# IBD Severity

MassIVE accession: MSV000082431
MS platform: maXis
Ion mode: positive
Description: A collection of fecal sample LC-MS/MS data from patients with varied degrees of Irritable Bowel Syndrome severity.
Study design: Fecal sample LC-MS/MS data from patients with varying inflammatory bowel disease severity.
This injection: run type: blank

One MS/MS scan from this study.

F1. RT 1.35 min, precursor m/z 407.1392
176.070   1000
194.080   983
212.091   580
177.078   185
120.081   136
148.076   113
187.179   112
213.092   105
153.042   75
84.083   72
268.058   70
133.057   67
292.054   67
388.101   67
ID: Low-mass fragments fit 120.081 C8H10N+. Tentative formulas, best first: C14H23N4O10+ (score 0.12, explains 83%).
